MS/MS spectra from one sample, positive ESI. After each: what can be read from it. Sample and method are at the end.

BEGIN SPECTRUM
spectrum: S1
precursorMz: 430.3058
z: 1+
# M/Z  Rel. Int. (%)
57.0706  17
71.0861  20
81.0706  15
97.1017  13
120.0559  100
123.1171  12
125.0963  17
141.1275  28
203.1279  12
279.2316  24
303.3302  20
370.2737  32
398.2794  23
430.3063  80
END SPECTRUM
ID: Precursor loses CH4O to 398.2794. Fragment formulas: 370.2737 C24H36NO2+, 141.1275 C9H17O+, 120.0559 C6H6N3+. C25H40N3O3+; most likely C25H39N3O3 as [M+H]+. No structure assigned. RT 778 s.

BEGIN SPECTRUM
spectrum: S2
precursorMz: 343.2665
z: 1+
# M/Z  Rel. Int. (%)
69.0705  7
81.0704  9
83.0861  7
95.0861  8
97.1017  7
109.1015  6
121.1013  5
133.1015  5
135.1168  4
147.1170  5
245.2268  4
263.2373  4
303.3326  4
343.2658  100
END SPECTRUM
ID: Ion formula probably C20H39O2S+. RT 817 s.

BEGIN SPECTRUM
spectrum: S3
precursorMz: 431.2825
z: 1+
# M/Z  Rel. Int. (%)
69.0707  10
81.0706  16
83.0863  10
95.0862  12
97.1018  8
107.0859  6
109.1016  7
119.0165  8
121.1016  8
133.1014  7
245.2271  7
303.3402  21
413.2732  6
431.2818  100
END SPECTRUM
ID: Precursor loses H2O to 413.2732. By mass alone: 133.1014 C10H13+, 121.1016 C9H13+, 109.1016 C8H13+, 97.1018 C7H13+, 95.0862 C7H11+, 83.0863 C6H11+, 81.0706 C6H9+, 69.0707 C5H9+. RT 804 s.

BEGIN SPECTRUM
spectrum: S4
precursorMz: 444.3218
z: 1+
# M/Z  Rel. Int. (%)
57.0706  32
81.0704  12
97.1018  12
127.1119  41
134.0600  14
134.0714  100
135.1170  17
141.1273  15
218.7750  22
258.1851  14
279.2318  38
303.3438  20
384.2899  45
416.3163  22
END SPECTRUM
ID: By mass alone: 135.1170 C10H15+, 134.0714 C7H8N3+, 127.1119 C8H15O+, 97.1018 C7H13+, 81.0704 C6H9+, 57.0706 C4H9+. Ranked ion formulas (unconfirmed): C26H42N3O3+ (86% of fragment height). RT 789 s.

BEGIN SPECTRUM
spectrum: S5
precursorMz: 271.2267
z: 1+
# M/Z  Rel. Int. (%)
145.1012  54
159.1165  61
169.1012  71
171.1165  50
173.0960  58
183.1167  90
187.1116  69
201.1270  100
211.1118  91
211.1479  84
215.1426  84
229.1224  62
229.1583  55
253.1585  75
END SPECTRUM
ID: Ion formula probably C16H31O3+. The call may need more than this one scan. RT 776 s.

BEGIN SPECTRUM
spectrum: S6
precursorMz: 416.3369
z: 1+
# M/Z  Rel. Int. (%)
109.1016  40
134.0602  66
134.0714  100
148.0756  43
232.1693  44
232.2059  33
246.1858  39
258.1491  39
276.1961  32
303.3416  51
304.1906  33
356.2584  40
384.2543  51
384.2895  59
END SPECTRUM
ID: By mass alone: 134.0714 C7H8N3+, 109.1016 C8H13+. RT 793 s.

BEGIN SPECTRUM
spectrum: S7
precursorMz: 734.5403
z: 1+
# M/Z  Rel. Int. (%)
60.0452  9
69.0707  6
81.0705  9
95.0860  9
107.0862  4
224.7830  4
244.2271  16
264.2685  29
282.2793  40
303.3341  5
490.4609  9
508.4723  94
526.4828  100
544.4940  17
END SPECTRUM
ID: Ranked ion formulas (unconfirmed): C39H76NO11+ (86% of fragment height). Assuming C39H76NO11+: assigned ions: 526.4828 C32H64NO4+, 508.4723 C32H62NO3+, 282.2793 C18H36NO+, 264.2685 C18H34N+. RT 794 s.

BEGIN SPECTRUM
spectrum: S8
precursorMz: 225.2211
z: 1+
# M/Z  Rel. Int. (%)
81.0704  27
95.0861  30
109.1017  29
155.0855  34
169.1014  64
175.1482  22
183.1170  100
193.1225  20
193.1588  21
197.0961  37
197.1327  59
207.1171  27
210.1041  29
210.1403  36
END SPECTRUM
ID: The ion is C15H29O+. This ion alone may not settle the call. RT 781 s.

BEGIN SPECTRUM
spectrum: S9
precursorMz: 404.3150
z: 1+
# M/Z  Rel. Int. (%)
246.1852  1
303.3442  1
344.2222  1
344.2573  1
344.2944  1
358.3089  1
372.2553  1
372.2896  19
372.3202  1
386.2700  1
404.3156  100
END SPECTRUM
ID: Precursor loses CH4O to 372.2896. Ranked ion formulas (unconfirmed): C25H42NO3+ (50% of fragment height). The first would be C25H41NO3 as [M+H]+. Assuming C25H42NO3+: assigned ions: 372.2896 C24H38NO2+, 344.2944 C23H38NO+. RT 792 s.

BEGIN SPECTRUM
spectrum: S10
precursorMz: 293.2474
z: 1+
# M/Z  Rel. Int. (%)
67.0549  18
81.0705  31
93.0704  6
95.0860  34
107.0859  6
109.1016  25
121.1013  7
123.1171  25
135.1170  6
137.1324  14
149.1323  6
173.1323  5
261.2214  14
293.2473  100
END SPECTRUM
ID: Precursor loses CH4O to 261.2214. Tentatively the lipid FA 18:3 methyl ester (C19H32O2, [M+H]+). RT 833 s.

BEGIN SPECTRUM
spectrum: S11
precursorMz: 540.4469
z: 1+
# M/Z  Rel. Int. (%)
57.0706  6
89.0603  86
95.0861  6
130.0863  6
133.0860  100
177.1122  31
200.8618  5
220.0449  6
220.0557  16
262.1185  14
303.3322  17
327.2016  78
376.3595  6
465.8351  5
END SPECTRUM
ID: Main product ions: 376.3595 C25H46NO+, 327.2016 C14H31O8+, 95.0861 C7H11+, 57.0706 C4H9+. [M+NH4]+ of C28H58O8; a weak lead is CCCCCCCCCCCCCCOCCOCCOCCOCCOCCOCCOCCO or something close to it. Likely class: Organooxygen compounds. RT 811 s.
Chance of each structure for C28H58O8 [M+NH4]+: CCCCCCCCCCCCCCOCCOCCOCCOCCOCCOCCOCCO (0.58) | something else (0.42)

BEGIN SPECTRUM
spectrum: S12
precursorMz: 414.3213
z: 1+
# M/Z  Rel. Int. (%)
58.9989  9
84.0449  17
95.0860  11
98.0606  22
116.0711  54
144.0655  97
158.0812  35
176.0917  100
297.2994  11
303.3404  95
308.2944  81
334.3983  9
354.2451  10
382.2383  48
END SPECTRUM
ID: By mass alone: 158.0812 C7H12NO3+, 144.0655 C6H10NO3+, 116.0711 C5H10NO2+, 98.0606 C5H8NO+, 95.0860 C7H11+, 84.0449 C4H6NO+. RT 816 s.

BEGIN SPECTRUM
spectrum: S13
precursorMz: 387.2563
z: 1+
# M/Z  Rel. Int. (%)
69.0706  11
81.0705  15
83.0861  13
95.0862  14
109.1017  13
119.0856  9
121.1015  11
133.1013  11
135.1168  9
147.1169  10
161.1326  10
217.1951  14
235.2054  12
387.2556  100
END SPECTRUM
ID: By mass alone: 147.1169 C11H15+, 133.1013 C10H13+, 121.1015 C9H13+, 109.1017 C8H13+, 95.0862 C7H11+, 83.0861 C6H11+, 81.0705 C6H9+, 69.0706 C5H9+. Ranked ion formulas (unconfirmed): C21H39O4S+ (91% of fragment height). RT 809 s.

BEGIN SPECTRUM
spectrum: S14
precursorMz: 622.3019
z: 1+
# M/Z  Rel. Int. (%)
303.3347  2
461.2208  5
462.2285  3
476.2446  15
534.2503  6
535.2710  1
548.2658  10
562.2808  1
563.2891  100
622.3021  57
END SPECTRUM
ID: Precursor loses C6H10O4 to 476.2446. Ranked ion formulas (unconfirmed): C35H44NO9+ (95% of fragment height). RT 833 s.

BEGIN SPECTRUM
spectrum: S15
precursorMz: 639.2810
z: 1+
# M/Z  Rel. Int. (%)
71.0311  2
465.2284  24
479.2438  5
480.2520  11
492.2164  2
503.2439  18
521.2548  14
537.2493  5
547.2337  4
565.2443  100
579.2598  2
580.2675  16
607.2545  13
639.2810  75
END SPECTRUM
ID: Precursor loses CH4O to 607.2545. Peaks explained: 607.2545 C35H35N4O6+, 565.2443 C33H33N4O5+, 537.2493 C32H33N4O4+. Ion formula probably C36H39N4O7+. RT 828 s.

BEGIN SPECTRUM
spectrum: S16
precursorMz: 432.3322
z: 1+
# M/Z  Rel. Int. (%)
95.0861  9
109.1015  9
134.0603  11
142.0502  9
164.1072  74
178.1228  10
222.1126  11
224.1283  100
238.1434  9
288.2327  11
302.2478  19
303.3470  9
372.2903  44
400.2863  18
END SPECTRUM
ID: By mass alone: 164.1072 C10H14NO+, 142.0502 C6H8NO3+, 109.1015 C8H13+, 95.0861 C7H11+. RT 803 s.

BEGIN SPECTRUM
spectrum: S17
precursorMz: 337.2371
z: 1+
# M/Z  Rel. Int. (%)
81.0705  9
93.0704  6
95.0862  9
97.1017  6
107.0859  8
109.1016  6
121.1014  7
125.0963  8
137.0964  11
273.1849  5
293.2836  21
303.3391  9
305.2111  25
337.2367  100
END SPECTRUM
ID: Precursor loses CH4O to 305.2111. Assigned ions: 305.2111 C19H29O3+, 137.0964 C9H13O+, 125.0963 C8H13O+, 107.0859 C8H11+, 95.0862 C7H11+, 81.0705 C6H9+. C20H33O4+; most likely C20H32O4 as [M+H]+. No structure assigned. RT 793 s.
Chance of each structure for C20H32O4 [M+H]+: methyl 16-methoxy-9-oxooctadeca-10,12,14-trienoate, CCC(C=CC=CC=CC(=O)CCCCCCCC(=O)OC)OC (0.15) | something else (0.85)

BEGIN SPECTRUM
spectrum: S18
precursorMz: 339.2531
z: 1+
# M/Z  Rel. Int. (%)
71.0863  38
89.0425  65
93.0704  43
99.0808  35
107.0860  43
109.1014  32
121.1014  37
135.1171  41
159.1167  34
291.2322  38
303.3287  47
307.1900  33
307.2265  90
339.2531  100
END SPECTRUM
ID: Precursor loses CH4O to 307.2265. Main product ions: 307.2265 C19H31O3+, 291.2322 C19H31O2+, 135.1171 C10H15+, 107.0860 C8H11+, 93.0704 C7H9+, 71.0863 C5H11+. C20H35O4+; most likely C20H34O4 as [M+H]+. No structure assigned. RT 819 s.

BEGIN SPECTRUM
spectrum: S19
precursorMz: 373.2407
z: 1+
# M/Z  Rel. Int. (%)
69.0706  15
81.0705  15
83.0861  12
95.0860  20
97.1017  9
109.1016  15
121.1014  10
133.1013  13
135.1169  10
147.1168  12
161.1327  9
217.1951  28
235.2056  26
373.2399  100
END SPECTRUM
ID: Ranked ion formulas (unconfirmed): C20H37O4S+ (100% of fragment height). The first would be C20H36O4S as [M+H]+. Assuming C20H37O4S+: fragment formulas: 235.2056 C16H27O+, 217.1951 C16H25+. RT 799 s.

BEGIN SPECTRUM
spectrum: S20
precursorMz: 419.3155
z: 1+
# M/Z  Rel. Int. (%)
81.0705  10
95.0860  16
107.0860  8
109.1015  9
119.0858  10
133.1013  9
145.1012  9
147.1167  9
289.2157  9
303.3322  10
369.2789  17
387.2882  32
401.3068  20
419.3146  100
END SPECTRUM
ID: Precursor loses H2O to 401.3068. Fragments: 401.3068 C26H41O3+, 369.2789 C25H37O2+, 95.0860 C7H11+, 81.0705 C6H9+. The ion is C26H43O4+. RT 830 s.

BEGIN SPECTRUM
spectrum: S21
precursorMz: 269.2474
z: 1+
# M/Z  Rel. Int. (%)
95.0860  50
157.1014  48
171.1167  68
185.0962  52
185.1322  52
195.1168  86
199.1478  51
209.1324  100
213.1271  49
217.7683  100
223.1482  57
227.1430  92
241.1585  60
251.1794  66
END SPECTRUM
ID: Ion formula probably C17H33O2+. The call may need more than this one scan. RT 781 s.

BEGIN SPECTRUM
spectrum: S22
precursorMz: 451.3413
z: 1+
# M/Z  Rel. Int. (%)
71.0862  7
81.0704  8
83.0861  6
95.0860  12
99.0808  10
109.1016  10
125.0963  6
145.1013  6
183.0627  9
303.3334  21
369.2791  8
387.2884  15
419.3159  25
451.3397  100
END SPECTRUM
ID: Precursor loses CH4O to 419.3159. By mass alone: 145.1013 C11H13+, 125.0963 C8H13O+, 109.1016 C8H13+, 99.0808 C6H11O+, 95.0860 C7H11+, 83.0861 C6H11+, 81.0704 C6H9+, 71.0862 C5H11+. RT 827 s.

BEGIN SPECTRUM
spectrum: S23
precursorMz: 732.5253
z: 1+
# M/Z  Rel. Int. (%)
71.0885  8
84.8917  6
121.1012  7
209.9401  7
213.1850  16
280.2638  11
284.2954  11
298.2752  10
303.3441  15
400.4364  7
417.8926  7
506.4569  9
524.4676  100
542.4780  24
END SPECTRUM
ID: Ranked ion formulas (unconfirmed): C39H74NO11+ (52% of fragment height). Assuming C39H74NO11+: fragment formulas: 542.4780 C32H64NO5+, 524.4676 C32H62NO4+, 298.2752 C18H36NO2+, 284.2954 C18H38NO+, 280.2638 C18H34NO+, 213.1850 C13H25O2+. RT 816 s.

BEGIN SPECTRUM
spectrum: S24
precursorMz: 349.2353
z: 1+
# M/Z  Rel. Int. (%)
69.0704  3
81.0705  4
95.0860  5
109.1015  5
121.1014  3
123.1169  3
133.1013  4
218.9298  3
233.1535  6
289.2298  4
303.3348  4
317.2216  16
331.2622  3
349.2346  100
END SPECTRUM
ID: By mass alone: 133.1013 C10H13+, 123.1169 C9H15+, 121.1014 C9H13+, 109.1015 C8H13+, 95.0860 C7H11+, 81.0705 C6H9+, 69.0704 C5H9+. RT 782 s.

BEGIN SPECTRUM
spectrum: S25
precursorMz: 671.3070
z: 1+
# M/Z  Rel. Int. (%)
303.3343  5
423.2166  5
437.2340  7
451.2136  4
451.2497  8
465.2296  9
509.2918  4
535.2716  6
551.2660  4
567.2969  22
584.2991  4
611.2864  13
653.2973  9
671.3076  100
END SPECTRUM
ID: Precursor loses H2O to 653.2973, C2H4O2 to 611.2864. Ranked ion formulas (unconfirmed): C36H47O12+ (92% of fragment height); C37H43N4O8+ (95% of fragment height). The first would be C36H46O12 as [M+H]+. Assuming C36H47O12+: fragment formulas: 653.2973 C36H45O11+, 611.2864 C34H43O10+, 567.2969 C33H43O8+, 465.2296 C28H33O6+. RT 819 s.

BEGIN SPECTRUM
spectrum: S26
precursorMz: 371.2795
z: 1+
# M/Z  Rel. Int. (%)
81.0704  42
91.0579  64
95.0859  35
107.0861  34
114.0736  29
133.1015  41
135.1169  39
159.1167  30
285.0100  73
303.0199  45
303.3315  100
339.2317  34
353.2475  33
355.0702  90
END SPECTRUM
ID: Peaks explained: 135.1169 C10H15+, 133.1015 C10H13+, 81.0704 C6H9+. Ion formula probably C21H39O5+. RT 810 s.

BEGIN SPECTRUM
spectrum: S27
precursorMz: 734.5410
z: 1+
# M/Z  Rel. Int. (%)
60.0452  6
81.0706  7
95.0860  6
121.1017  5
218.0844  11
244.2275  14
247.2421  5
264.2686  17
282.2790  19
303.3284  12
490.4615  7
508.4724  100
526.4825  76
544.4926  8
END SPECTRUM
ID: Ranked ion formulas (unconfirmed): C39H76NO11+ (80% of fragment height). Assuming C39H76NO11+: fragment formulas: 544.4926 C32H66NO5+, 526.4825 C32H64NO4+, 508.4724 C32H62NO3+, 282.2790 C18H36NO+, 264.2686 C18H34N+, 244.2275 C14H30NO2+. RT 831 s.

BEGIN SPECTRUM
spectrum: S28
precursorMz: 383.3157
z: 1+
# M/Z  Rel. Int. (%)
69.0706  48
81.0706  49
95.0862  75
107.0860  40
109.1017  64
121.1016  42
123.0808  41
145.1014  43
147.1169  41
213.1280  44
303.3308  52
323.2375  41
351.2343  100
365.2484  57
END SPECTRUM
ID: By mass alone: 147.1169 C11H15+, 145.1014 C11H13+, 123.0808 C8H11O+, 121.1016 C9H13+, 109.1017 C8H13+, 95.0862 C7H11+, 81.0706 C6H9+, 69.0706 C5H9+. RT 802 s.

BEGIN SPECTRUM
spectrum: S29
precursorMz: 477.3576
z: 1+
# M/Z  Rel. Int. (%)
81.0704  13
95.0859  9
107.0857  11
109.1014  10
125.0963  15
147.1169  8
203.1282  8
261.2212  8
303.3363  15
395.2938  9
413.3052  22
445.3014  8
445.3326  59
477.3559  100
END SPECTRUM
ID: Precursor loses CH4O to 445.3326. Ranked ion formulas (unconfirmed): C29H49O5+ (82% of fragment height). Assuming C29H49O5+: fragments: 445.3326 C28H45O4+, 413.3052 C27H41O3+. RT 831 s.

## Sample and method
Listed for the study as a whole: Synechococcus, environmental samples
Mass spectrometer: Orbitrap QExactive HF
Preparation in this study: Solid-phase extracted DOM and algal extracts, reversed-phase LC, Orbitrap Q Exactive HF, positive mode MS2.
Material: mixture of algal extract and marine DOM
Data set: DOM Interlab-LCMS 2021 - lab15
Tags: DOM, Interlab Study
MassIVE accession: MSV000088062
